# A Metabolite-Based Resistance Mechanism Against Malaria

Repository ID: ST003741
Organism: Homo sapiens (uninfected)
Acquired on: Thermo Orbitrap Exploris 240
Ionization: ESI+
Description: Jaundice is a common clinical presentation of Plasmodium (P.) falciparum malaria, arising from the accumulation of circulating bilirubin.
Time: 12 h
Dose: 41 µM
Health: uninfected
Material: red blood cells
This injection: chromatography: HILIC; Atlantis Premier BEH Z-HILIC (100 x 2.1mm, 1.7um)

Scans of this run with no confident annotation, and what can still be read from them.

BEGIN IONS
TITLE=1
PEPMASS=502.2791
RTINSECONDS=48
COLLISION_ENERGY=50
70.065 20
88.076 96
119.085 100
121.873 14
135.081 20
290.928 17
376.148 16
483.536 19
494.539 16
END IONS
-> Candidate ion formulas, none certain: C28H40NO7+ 0.53. Under C28H40NO7+: fragments: 135.081 C9H11O+, 119.085 C9H11+.

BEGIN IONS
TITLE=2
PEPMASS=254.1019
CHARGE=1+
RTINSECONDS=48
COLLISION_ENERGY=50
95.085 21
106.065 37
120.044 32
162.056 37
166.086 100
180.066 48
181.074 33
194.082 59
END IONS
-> Ion C12H16NO5+, likely [M+H]+ of C12H15NO5; structure open. Estimated probability 0.77.
Structure candidates for C12H15NO5 [M+H]+, most likely first: COC(=O)CCc1c(C=O)[nH]c(C(=O)OC)c1C: 6% | COC(=O)CCc1c[nH]c(C=O)c1CC(=O)OC: 6% | other: 88%
Peak formulas, by exact mass: 95.085 C7H11+ | 106.065 C7H8N+ | 120.044 C7H6NO+ | 162.056 C9H8NO2+ loss of C3H8O3 | 166.086 C9H12NO2+ loss of C3H4O3 | 180.066 C9H10NO3+ loss of C3H6O2 | 181.074 C9H11NO3+• | 194.082 C10H12NO3+ loss of C2H4O2

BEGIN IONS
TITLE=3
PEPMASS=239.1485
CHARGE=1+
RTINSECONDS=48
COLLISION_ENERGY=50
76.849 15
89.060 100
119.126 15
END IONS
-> The ion is C10H23O6+. A better scan would help confirm this. Estimated probability 0.96.
Structure candidates for C10H22O6 [M+H]+, most likely first: pentaethylene glycol, OCCOCCOCCOCCOCCO: 47% | other: 53%
Peak formulas, by exact mass: 89.060 C4H9O2+

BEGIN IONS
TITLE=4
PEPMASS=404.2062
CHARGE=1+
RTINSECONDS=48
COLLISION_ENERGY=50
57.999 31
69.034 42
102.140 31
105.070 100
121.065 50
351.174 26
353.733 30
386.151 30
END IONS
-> Ion formula probably C22H30NO6+. Estimated probability 0.73.
Peak formulas, by exact mass: 69.034 C4H5O+ | 105.070 C8H9+ | 121.065 C8H9O+

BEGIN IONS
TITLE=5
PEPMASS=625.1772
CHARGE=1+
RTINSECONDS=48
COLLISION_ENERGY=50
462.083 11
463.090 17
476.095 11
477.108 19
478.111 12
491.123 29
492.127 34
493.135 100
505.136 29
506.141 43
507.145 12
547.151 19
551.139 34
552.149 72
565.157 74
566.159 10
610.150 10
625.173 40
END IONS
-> Neutral losses: C2H4O2 to 565.157, C5H8O4 to 493.135.

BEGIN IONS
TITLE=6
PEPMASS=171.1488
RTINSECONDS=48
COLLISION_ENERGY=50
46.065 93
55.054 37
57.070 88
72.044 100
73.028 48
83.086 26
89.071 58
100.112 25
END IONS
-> [M+H]+ of C9H18N2O, probably 3-Cyclohexyl-1,1-dimethylurea, CN(C)C(=O)NC1CCCCC1. Estimated probability 0.88.
Structure candidates for C9H18N2O [M+H]+, most likely first: 3-Cyclohexyl-1,1-dimethylurea, CN(C)C(=O)NC1CCCCC1: 88% | other: 12%
Peak formulas, by exact mass: 46.065 C2H8N+ | 55.054 C4H7+ | 57.070 C4H9+ | 72.044 C3H6NO+ loss of C6H13N | 83.086 C6H11+ from *C1CCCCC1 | 89.071 C3H9N2O+ loss of C6H10 | 100.112 C6H14N+ from *NC1CCCCC1

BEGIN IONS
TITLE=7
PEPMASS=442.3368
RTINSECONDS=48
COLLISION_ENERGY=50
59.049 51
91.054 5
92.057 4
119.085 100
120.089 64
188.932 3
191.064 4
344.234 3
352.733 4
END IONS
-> Tentatively PPG (7), CC(O)COC(C)COC(C)COC(C)COC(C)COC(C)COC(C)CO (C21H44O8, [M+NH4]+). Estimated probability 0.57.
Structure candidates for C21H44O8 [M+NH4]+, most likely first: PPG (7), CC(O)COC(C)COC(C)COC(C)COC(C)COC(C)COC(C)CO: 57% | other: 43%
Peak formulas, by exact mass: 59.049 C3H7O+ | 91.054 C7H7+ | 119.085 C9H11+

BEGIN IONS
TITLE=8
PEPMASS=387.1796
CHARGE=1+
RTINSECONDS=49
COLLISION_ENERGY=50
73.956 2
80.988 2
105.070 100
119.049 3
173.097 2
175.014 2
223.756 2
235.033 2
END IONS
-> Ion C22H27O6+, likely [M+H]+ of C22H26O6; structure open. A better scan would help confirm this. Estimated probability 0.77.
Structure candidates for C22H26O6 [M+H]+, most likely first: Cc1ccc(C2OC3COC(c4ccc(C)cc4)OC3C(C(O)CO)O2)cc1: 42% | Cc1ccccc1C1OC2COC(c3ccccc3C)OC2C(C(O)CO)O1: 6% | Cc1ccc(C2OCC(C3OC(c4ccc(C)cc4)OC3C(O)CO)O2)cc1: 3% | Cc1ccc(C2OCC(C(O)C(O)C3COC(c4ccc(C)cc4)O3)O2)cc1: 3% | other: 46%
Peak formulas, by exact mass: 105.070 C8H9+

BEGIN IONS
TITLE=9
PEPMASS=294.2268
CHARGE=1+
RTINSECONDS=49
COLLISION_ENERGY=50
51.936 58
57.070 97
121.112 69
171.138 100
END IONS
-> Ion formula probably C14H32NO5+. A better scan would help confirm this. Some main peaks are unassigned, so the spectrum may be mixed.

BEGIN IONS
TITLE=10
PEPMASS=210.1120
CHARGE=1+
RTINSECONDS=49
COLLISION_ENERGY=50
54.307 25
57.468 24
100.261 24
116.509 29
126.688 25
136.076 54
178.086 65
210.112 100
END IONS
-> The ion is C11H16NO3+. A better scan would help confirm this.

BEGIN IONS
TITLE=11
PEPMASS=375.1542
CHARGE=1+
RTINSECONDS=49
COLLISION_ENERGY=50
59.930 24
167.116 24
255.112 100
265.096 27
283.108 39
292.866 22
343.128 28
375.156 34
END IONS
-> The ion is C19H23N2O6+. A better scan would help confirm this. Estimated probability 0.90.
Structure candidates for C19H22N2O6 [M+H]+, most likely first: Cc1cc2cc3c(=O)[nH]c(=O)cc-3n(CC(O)C(O)C(O)CO)c2cc1C: 22% | other: 78%
Peak formulas, by exact mass: 255.112 C15H15N2O2+ | 265.096 C16H13N2O2+ | 283.108 C16H15N2O3+ loss of C3H8O3 | 343.128 C18H19N2O5+ loss of CH4O | 375.156 precursor

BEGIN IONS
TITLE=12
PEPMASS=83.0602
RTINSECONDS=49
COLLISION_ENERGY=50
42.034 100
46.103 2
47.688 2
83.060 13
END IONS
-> The ion is C4H7N2+. A better scan would help confirm this. Estimated probability 0.98.
Peak formulas, by exact mass: 42.034 C2H4N+ loss of C2H3N | 83.060 precursor

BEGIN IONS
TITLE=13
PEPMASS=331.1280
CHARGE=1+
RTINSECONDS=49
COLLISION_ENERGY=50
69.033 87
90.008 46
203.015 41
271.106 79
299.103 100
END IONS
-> Ion formula probably C17H19N2O5+. Estimated probability 0.52.
Peak formulas, by exact mass: 69.033 C4H5O+ | 299.103 C16H15N2O4+ loss of CH4O

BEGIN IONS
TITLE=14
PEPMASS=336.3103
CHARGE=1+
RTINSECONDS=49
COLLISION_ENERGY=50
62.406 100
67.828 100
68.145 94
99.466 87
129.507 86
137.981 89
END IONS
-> The ion is C18H42NO4+. A better scan would help confirm this. Some main peaks are unassigned, so the spectrum may be mixed.

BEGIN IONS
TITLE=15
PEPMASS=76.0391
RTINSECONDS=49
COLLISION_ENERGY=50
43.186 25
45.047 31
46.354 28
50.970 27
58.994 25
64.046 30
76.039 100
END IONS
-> Ion formula probably C2H6NO2+. Some main peaks are unassigned, so the spectrum may be mixed.

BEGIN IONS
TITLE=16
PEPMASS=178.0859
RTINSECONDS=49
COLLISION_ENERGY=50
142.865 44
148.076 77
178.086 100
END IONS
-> The ion is C10H12NO2+. A better scan would help confirm this. Estimated probability 0.97.
Peak formulas, by exact mass: 148.076 C9H10NO+ loss of CH2O | 178.086 precursor

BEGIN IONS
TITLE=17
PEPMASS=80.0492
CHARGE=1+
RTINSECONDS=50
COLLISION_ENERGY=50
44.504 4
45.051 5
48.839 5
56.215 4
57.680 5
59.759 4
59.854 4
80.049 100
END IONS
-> The ion is C5H6N+. Possibly formed in the source.

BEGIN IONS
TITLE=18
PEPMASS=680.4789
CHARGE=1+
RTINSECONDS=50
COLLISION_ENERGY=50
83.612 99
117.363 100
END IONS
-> The ion is C42H67NO4P+. A better scan would help confirm this. Some main peaks are unassigned, so the spectrum may be mixed.

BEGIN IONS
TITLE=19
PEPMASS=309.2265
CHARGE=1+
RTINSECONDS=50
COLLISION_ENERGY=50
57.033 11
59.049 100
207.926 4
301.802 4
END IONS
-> [M+H]+ of C15H32O6, probably PPG (5), CC(O)COC(C)COC(C)COC(C)COC(C)CO. Estimated probability 0.83.
Structure candidates for C15H32O6 [M+H]+, most likely first: PPG (5), CC(O)COC(C)COC(C)COC(C)COC(C)CO: 83% | CC(O)COC(C)COCC(C)OCC(C)OCC(C)O: 9% | other: 8%
Peak formulas, by exact mass: 57.033 C3H5O+ | 59.049 C3H7O+

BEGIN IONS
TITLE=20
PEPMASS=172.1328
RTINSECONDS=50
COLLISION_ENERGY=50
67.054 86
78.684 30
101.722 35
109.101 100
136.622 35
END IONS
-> The ion is C9H18NO2+. Estimated probability 1.00.
Peak formulas, by exact mass: 67.054 C5H7+ | 109.101 C8H13+ loss of CH5NO2

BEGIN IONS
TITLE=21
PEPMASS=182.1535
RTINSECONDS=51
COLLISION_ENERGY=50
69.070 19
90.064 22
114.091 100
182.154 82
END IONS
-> Ion C11H20NO+, likely [M+H]+ of C11H19NO; structure open. Estimated probability 0.79.
Peak formulas, by exact mass: 69.070 C5H9+ | 114.091 C6H12NO+ loss of C5H8 | 182.154 precursor

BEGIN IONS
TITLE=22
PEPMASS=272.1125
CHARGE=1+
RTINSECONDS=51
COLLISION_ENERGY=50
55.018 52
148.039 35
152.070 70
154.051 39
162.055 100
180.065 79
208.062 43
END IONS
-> Ion C12H18NO6+, likely [M+H]+ of C12H17NO6; structure open. Estimated probability 0.87.
Peak formulas, by exact mass: 55.018 C3H3O+ | 148.039 C8H6NO2+ | 152.070 C8H10NO2+ | 154.051 C7H8NO3+ | 162.055 C9H8NO2+ | 180.065 C9H10NO3+ loss of C3H8O3

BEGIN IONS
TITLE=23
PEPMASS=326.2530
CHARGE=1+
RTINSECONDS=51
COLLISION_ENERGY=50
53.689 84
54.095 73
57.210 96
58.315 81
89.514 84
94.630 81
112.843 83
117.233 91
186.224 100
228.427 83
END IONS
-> Ion formula probably C15H36NO6+. A better scan would help confirm this. Some main peaks are unassigned, so the spectrum may be mixed.

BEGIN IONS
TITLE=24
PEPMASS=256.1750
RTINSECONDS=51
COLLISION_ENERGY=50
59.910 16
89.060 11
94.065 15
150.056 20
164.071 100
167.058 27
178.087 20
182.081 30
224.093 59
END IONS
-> The ion is C10H26NO6+. A better scan would help confirm this. Some main peaks are unassigned, so the spectrum may be mixed. The spectrum may be mixed.

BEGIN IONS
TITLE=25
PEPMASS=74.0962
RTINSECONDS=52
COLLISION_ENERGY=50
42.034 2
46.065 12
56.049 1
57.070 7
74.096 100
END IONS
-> The ion is C4H12N+. Class: Organonitrogen compounds. Possibly formed in the source. Estimated probability 1.00.
Peak formulas, by exact mass: 46.065 C2H8N+ loss of C2H4 | 57.070 C4H9+ loss of NH3 | 74.096 precursor
